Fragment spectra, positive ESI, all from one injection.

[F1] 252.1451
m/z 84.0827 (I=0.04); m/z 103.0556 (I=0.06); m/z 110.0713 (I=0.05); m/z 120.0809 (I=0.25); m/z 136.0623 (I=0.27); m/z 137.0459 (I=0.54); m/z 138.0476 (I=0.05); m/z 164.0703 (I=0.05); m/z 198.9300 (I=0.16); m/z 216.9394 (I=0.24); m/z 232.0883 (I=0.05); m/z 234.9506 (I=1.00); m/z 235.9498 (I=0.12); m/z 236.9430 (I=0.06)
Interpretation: Fragments with one fitting formula: 137.0459 C5H5N4O+. No formula scored well. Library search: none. RT = 65 s

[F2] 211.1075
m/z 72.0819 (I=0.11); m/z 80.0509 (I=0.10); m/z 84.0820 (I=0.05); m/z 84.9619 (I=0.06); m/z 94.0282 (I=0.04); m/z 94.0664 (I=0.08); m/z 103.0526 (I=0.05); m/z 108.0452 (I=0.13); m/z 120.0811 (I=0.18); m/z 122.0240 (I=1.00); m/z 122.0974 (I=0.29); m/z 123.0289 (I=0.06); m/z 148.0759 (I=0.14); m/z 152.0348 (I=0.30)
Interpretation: Best ion formula, uncertain: C10H15N2O3+. This spectrum alone may not be enough to confirm it. Confidence 0.82. RT = 177 s.
Fragment ions: 152.0348 C7H6NO3+ (C3H9N lost) | 148.0759 C9H10NO+ (CH5NO2 lost) | 122.0974 C8H12N+ (C2H3NO3 lost) | 122.0240 C6H4NO2+ (C4H11NO lost) | 120.0811 C8H10N+ (C2H5NO3 lost) | 108.0452 C6H6NO+ | 94.0282 C5H4NO+

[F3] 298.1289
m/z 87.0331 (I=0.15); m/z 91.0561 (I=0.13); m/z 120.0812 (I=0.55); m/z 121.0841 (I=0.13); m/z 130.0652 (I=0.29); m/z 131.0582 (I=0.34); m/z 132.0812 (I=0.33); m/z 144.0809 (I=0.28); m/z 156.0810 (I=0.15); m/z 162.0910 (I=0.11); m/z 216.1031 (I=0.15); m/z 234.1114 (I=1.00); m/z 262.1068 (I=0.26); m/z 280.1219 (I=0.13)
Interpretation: C14H20NO6+; most likely C14H19NO6 as [M+H]+. No structure assigned. Likely class: Carboxylic acids and derivatives. Confidence 0.98. RT = 144 s.
Fragment ions: 262.1068 C14H16NO4+ (2 H2O lost) | 162.0910 C10H12NO+ | 156.0810 C11H10N+ | 144.0809 C10H10N+ | 132.0812 C9H10N+ | 130.0652 C9H8N+ | 120.0812 C8H10N+
Chance of each structure for C14H19NO6 [M+H]+: O=C(O)C(Cc1ccccc1)NCC1(O)OCC(O)C1O: 0.28 | O=CC(NC(Cc1ccccc1)C(=O)O)C(O)C(O)CO (in silico): 0.05 | O=C(O)C(Cc1ccccc1)N=CC(O)C(O)C(O)CO (in silico): 0.03 | not listed: 0.64

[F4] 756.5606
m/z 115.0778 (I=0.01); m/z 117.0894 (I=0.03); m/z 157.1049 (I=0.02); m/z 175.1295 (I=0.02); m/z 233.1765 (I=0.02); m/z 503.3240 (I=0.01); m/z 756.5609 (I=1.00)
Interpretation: Composition C40H79NNaO10+; not identified further. Another ion of the same compound would help confirm this. RT = 580 s

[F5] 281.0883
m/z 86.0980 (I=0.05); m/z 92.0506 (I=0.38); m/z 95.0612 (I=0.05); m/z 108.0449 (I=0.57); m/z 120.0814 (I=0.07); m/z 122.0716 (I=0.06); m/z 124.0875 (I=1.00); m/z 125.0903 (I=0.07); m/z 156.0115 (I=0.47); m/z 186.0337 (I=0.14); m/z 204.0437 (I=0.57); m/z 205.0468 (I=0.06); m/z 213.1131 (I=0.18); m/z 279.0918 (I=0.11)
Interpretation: Fragments with one fitting formula: 122.0716 C6H8N3+, 120.0814 C8H10N+, 108.0449 C6H6NO+. No formula scored well. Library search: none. RT = 209 s

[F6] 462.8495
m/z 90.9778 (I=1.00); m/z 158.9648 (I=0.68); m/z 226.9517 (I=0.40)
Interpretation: Reads as salt cluster ion (C4H8O10Cl2Na6K+). Confidence 0.87. RT = 721 s

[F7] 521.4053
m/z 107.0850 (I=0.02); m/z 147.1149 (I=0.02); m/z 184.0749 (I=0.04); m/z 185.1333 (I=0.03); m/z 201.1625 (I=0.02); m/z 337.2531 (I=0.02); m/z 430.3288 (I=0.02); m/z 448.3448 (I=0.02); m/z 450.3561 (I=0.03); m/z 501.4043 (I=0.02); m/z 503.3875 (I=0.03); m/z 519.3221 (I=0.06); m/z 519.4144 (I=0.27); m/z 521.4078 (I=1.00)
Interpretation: Fragments with one fitting formula: 107.0850 C8H11+. No formula scored well. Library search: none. RT = 289 s

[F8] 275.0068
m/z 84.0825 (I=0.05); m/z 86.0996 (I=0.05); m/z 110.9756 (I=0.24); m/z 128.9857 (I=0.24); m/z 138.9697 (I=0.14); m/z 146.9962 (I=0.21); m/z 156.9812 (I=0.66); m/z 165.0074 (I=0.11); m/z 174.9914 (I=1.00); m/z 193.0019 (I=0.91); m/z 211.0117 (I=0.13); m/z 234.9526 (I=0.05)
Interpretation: Likely metal adduct ion. Confidence 0.84. RT = 32 s

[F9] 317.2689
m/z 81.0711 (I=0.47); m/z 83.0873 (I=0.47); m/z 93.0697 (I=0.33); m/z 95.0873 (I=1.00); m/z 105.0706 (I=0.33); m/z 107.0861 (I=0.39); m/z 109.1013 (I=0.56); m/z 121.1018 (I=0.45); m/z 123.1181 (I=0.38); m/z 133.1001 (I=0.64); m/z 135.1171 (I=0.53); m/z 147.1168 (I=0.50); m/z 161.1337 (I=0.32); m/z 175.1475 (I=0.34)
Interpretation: C18H37O4+; most likely C18H36O4 as [M+H]+. No structure assigned. RT = 361 s

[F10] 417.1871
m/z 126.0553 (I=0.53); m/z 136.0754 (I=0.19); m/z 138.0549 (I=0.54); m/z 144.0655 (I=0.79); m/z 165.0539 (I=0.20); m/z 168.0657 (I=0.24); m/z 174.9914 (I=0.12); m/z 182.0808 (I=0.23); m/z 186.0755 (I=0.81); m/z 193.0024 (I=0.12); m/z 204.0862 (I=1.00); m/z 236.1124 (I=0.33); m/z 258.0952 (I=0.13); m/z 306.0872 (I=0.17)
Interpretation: Fragments with one fitting formula: 168.0657 C8H10NO3+, 144.0655 C6H10NO3+, 138.0549 C7H8NO2+, 126.0553 C6H8NO2+. No formula scored well. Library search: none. RT = 35 s

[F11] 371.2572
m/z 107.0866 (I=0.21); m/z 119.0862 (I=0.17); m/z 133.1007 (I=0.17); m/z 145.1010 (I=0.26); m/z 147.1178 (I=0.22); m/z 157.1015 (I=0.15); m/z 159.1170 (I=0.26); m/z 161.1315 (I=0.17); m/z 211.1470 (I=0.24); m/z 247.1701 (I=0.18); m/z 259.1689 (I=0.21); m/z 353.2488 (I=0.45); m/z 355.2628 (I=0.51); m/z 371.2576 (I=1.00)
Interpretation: Composition C24H35O3+; not identified further. Likely class: Steroids and steroid derivatives. Confidence 1.00. RT = 329 s.
Fragment ions: 371.2576 precursor | 353.2488 C24H33O2+ (H2O lost) | 259.1689 C17H23O2+ | 247.1701 C16H23O2+ | 159.1170 C12H15+ | 157.1015 C12H13+ | 147.1178 C11H15+ | 145.1010 C11H13+ | 133.1007 C10H13+ | 119.0862 C9H11+ | 107.0866 C8H11+

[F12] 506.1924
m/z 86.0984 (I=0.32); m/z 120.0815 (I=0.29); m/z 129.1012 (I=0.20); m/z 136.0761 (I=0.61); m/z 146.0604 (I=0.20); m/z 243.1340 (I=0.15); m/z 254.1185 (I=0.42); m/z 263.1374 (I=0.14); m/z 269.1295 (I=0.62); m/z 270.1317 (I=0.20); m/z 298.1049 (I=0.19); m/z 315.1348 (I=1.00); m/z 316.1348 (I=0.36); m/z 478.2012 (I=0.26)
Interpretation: C27H28N3O7+; most likely C27H27N3O7 as [M+H]+. No structure assigned. Likely class: Carboxylic acids and derivatives. A better scan would help confirm this. Confidence 0.92. RT = 201 s.
Fragment ions: 315.1348 C17H19N2O4+ | 298.1049 C14H18O7+• | 269.1295 C16H17N2O2+ | 254.1185 C16H16NO2+ | 243.1340 C11H19N2O4+ | 146.0604 C9H8NO+ | 136.0761 C8H10NO+ | 120.0815 C8H10N+
Chance of each structure for C27H27N3O7 [M+H]+: NC1Cc2ccc(O)c(c2)Oc2ccc(cc2)CC(C(=O)O)NC(=O)C(Cc2ccc(O)cc2)NC1=O (in silico): 0.13 | not listed: 0.87

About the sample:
Organism or sample type: Mus musculus
Acquired on: maXis
Preparation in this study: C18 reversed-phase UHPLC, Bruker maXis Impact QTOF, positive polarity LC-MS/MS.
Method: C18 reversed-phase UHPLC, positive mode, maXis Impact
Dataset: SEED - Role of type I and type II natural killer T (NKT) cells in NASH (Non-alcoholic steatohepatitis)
